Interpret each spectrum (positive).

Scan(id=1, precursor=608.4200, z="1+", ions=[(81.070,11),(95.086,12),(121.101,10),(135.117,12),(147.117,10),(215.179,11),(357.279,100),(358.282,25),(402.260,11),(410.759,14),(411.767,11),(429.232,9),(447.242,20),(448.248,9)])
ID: Low-mass fragments fit 147.117 C11H15+, 135.117 C10H15+, 121.101 C9H13+, 95.086 C7H11+, 81.070 C6H9+. RT = 299 s

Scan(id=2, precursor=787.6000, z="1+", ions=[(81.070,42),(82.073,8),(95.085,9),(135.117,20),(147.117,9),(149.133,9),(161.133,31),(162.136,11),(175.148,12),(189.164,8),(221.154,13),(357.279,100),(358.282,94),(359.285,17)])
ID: Composition C48H81O8+; not identified further. The selected precursor is its M+2 isotope peak. RT = 268 s

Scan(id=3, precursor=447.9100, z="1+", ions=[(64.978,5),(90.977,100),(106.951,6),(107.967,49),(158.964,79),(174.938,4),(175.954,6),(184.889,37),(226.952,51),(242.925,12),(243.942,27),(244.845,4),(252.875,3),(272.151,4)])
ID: Reads as inorganic or metal-containing ion. RT = 460 s

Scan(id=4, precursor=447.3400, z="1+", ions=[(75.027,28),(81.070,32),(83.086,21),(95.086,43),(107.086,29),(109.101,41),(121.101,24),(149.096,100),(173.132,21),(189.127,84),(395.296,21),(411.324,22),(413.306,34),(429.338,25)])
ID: Formula candidates: C23H47N2O6+ (81% of fragment height). Low-mass fragments fit 173.132 C13H17+, 121.101 C9H13+, 109.101 C8H13+, 107.086 C8H11+, 95.086 C7H11+, 83.086 C6H11+, 81.070 C6H9+. RT = 315 s

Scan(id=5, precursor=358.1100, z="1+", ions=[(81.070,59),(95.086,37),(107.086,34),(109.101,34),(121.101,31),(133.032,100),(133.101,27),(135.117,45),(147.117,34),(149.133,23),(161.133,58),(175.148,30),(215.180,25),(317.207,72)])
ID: Low-mass fragments fit 161.133 C12H17+, 149.133 C11H17+, 147.117 C11H15+, 135.117 C10H15+, 133.101 C10H13+, 121.101 C9H13+, 109.101 C8H13+, 107.086 C8H11+, 95.086 C7H11+, 81.070 C6H9+. RT = 308 s

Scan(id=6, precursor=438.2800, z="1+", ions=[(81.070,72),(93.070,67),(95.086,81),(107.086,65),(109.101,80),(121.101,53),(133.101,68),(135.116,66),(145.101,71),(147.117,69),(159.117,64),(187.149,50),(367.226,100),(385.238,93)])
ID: Low-mass fragments fit 159.117 C12H15+, 147.117 C11H15+, 145.101 C11H13+, 135.116 C10H15+, 133.101 C10H13+, 121.101 C9H13+, 109.101 C8H13+, 107.086 C8H11+, 95.086 C7H11+, 93.070 C7H9+, 81.070 C6H9+. RT = 235 s

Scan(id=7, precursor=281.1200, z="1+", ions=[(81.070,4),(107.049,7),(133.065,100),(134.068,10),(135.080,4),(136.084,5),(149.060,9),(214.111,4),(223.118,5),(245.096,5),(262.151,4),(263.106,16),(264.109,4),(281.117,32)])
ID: Formula candidates: C15H21O3S+ (49% of fragment height). RT = 221 s

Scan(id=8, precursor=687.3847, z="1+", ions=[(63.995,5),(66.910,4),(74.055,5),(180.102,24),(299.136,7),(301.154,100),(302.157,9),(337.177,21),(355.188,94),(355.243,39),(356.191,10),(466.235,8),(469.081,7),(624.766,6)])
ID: Composition C40H56NaO8+; not identified further. A better scan would help confirm this. RT = 242 s.
Peak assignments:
- 355.243 = C27H31+
- 355.188 = C20H28NaO4+
- 337.177 = C20H26NaO3+

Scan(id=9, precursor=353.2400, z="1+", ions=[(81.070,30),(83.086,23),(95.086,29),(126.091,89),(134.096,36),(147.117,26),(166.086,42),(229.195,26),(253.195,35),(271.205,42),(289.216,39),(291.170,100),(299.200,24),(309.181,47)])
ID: Low-mass fragments fit 147.117 C11H15+, 134.096 C9H12N+, 95.086 C7H11+, 83.086 C6H11+, 81.070 C6H9+. RT = 164 s

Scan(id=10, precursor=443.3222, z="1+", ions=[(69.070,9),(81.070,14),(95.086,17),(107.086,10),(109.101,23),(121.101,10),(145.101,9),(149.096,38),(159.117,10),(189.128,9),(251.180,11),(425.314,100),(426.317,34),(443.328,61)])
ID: Low-mass fragments fit 159.117 C12H15+, 145.101 C11H13+, 121.101 C9H13+, 109.101 C8H13+, 107.086 C8H11+, 95.086 C7H11+, 81.070 C6H9+, 69.070 C5H9+. RT = 290 s

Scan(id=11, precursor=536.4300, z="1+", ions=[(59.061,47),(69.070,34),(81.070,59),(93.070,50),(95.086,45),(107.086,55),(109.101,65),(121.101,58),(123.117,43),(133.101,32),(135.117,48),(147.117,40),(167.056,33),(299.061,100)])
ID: Low-mass fragments fit 147.117 C11H15+, 135.117 C10H15+, 133.101 C10H13+, 123.117 C9H15+, 121.101 C9H13+, 109.101 C8H13+, 107.086 C8H11+, 95.086 C7H11+, 93.070 C7H9+, 81.070 C6H9+, 69.070 C5H9+, 59.061 C2H7N2+. RT = 305 s

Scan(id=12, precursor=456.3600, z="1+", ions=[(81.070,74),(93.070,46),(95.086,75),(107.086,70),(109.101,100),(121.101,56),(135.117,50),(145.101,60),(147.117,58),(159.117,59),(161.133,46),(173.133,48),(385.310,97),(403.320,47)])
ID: Formula candidates: C26H51NO3P+ (96% of fragment height); C28H46N3O2+ (100% of fragment height). Low-mass fragments fit 173.133 C13H17+, 161.133 C12H17+, 159.117 C12H15+, 147.117 C11H15+, 145.101 C11H13+, 135.117 C10H15+, 121.101 C9H13+, 109.101 C8H13+, 107.086 C8H11+, 95.086 C7H11+, 93.070 C7H9+, 81.070 C6H9+. RT = 251 s

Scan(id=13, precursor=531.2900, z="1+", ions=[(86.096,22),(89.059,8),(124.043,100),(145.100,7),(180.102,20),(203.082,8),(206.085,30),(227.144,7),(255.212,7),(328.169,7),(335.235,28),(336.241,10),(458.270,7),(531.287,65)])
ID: Low-mass fragments fit 89.059 C4H9O2+, 86.096 C5H12N+. Possible markers: 86.096 (leucine or isoleucine immonium). RT = 182 s

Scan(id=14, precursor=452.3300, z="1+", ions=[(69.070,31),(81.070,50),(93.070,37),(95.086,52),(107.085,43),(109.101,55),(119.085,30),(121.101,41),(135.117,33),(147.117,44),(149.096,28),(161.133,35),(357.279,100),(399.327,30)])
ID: Low-mass fragments fit 161.133 C12H17+, 147.117 C11H15+, 135.117 C10H15+, 121.101 C9H13+, 119.085 C9H11+, 109.101 C8H13+, 107.085 C8H11+, 95.086 C7H11+, 93.070 C7H9+, 81.070 C6H9+, 69.070 C5H9+. RT = 301 s

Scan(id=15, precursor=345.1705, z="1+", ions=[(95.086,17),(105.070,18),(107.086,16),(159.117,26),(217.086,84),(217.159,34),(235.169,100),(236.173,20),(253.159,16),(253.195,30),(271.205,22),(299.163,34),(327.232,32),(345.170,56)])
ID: C20H25O5+; most likely C20H24O5 as [M+H]+. No structure assigned. RT = 242 s.
Peak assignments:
- 345.170 = precursor
- 299.163 = C19H23O3+
- 253.159 = C18H21O+
- 217.159 = C15H21O+
- 217.086 = C13H13O3+
- 159.117 = C12H15+
- 107.086 = C8H11+
- 105.070 = C8H9+
- 95.086 = C7H11+

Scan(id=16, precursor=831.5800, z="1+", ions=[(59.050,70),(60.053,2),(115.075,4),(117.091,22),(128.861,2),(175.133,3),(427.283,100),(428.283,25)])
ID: [2M+Na]+ of C25H40O4; a weak lead is methyl (3alpha)-3-hydroxy-12-oxocholan-24-oate, COC(=O)CCC(C)C1CCC2C3CCC4CC(O)CCC4(C)C3CC(=O)C12C or something close to it. This ion alone may not settle the call. RT = 316 s.
Peak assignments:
- 117.091 = C6H13O2+
- 59.050 = C3H7O+

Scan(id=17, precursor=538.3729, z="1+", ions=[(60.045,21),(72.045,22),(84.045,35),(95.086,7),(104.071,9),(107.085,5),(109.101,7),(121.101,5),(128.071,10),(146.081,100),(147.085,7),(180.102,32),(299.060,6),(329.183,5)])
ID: Formula candidates: C30H52NO7+ (87% of fragment height). Low-mass fragments fit 146.081 C6H12NO3+, 109.101 C8H13+, 107.085 C8H11+, 104.071 C4H10NO2+, 95.086 C7H11+, 84.045 C4H6NO+, 72.045 C3H6NO+, 60.045 C2H6NO+. Possible markers: 84.045 (glutamate or glutamine fragment). RT = 221 s

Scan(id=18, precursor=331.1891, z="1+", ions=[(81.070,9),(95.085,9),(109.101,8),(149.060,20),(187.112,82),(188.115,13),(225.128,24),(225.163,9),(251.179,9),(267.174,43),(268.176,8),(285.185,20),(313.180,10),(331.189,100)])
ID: C20H27O4+; most likely C20H26O4 as [M+H]+. No structure assigned. RT = 250 s.
Peak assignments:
- 331.189 = precursor
- 313.180 = C20H25O3+
- 285.185 = C19H25O2+
- 267.174 = C19H23O+
- 251.179 = C19H23+
- 225.163 = C17H21+
- 225.128 = C16H17O+
- 187.112 = C13H15O+
- 149.060 = C9H9O2+
- 109.101 = C8H13+
- 95.085 = C7H11+
- 81.070 = C6H9+

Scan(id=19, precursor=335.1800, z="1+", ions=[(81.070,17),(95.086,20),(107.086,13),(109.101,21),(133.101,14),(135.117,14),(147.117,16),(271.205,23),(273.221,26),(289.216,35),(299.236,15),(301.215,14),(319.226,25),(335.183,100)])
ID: Tentative composition C17H28NaO5+. RT = 264 s.
Peak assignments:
- 335.183 = precursor
- 147.117 = C11H15+
- 135.117 = C10H15+
- 133.101 = C10H13+
- 109.101 = C8H13+
- 107.086 = C8H11+
- 95.086 = C7H11+
- 81.070 = C6H9+

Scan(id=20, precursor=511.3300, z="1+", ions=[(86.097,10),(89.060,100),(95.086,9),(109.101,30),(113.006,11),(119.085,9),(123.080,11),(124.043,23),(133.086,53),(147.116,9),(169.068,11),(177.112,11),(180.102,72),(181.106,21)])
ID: Low-mass fragments fit 119.085 C9H11+, 109.101 C8H13+, 95.086 C7H11+, 89.060 C4H9O2+, 86.097 C5H12N+. Possible markers: 89.060 (polyethylene glycol unit). RT = 181 s

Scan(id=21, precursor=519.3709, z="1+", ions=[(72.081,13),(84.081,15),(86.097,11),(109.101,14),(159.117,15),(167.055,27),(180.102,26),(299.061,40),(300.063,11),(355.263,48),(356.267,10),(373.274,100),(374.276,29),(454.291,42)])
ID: Low-mass fragments fit 159.117 C12H15+, 109.101 C8H13+, 86.097 C5H12N+, 84.081 C5H10N+, 72.081 C4H10N+. Possible markers: 84.081 (lysine or pipecolate immonium). RT = 185 s

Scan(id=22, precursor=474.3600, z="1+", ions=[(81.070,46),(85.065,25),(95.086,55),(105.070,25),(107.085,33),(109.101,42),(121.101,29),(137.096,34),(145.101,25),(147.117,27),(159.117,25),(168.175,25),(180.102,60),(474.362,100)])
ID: Tentative composition C29H48NO4+. RT = 213 s.
Peak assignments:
- 474.362 = precursor
- 180.102 = C10H14NO2+
- 168.175 = C11H22N+
- 159.117 = C12H15+
- 147.117 = C11H15+
- 145.101 = C11H13+
- 137.096 = C9H13O+
- 121.101 = C9H13+
- 109.101 = C8H13+
- 107.085 = C8H11+
- 105.070 = C8H9+
- 95.086 = C7H11+
- 85.065 = C5H9O+
- 81.070 = C6H9+

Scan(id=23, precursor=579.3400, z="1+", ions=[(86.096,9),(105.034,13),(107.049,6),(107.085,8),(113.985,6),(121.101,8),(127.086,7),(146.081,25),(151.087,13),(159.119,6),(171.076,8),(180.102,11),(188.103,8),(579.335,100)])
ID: Low-mass fragments fit 146.081 C6H12NO3+, 121.101 C9H13+, 107.085 C8H11+, 86.096 C5H12N+. Possible markers: 86.096 (leucine or isoleucine immonium). RT = 219 s

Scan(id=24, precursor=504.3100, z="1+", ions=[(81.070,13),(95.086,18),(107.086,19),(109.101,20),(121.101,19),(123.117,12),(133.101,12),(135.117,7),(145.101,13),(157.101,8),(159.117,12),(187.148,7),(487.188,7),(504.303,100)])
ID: Formula candidates: C25H47NO7P+ (88% of fragment height); C32H42NO4+ (88% of fragment height). Low-mass fragments fit 159.117 C12H15+, 157.101 C12H13+, 145.101 C11H13+, 135.117 C10H15+, 133.101 C10H13+, 123.117 C9H15+, 121.101 C9H13+, 109.101 C8H13+, 107.086 C8H11+, 95.086 C7H11+, 81.070 C6H9+. RT = 218 s

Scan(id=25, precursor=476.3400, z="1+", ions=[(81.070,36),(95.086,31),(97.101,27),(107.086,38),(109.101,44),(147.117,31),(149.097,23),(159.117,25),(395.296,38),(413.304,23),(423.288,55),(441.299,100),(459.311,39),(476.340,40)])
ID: Tentative composition C28H46NO5+. RT = 261 s.
Peak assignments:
- 476.340 = precursor
- 459.311 = C28H43O5+
- 441.299 = C28H41O4+
- 423.288 = C28H39O3+
- 413.304 = C27H41O3+
- 395.296 = C27H39O2+
- 159.117 = C12H15+
- 149.097 = C10H13O+
- 147.117 = C11H15+
- 109.101 = C8H13+
- 107.086 = C8H11+
- 97.101 = C7H13+
- 95.086 = C7H11+
- 81.070 = C6H9+

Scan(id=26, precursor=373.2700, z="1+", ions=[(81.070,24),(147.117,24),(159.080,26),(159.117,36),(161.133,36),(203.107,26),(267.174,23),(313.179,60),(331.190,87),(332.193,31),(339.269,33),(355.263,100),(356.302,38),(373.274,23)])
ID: Low-mass fragments fit 161.133 C12H17+, 159.117 C12H15+, 147.117 C11H15+, 81.070 C6H9+. RT = 239 s

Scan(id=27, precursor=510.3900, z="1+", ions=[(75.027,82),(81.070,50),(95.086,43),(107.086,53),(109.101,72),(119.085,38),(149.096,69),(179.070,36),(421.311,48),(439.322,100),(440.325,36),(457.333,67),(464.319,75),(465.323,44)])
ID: Low-mass fragments fit 119.085 C9H11+, 109.101 C8H13+, 107.086 C8H11+, 95.086 C7H11+, 81.070 C6H9+. RT = 282 s

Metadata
Sample origin: Rattus norvegicus
Acquired on: Q Exactive
Study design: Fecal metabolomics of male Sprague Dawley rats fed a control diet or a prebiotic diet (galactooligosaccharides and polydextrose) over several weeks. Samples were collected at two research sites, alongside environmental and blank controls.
Material: feces
Data set: ONR RatStudy
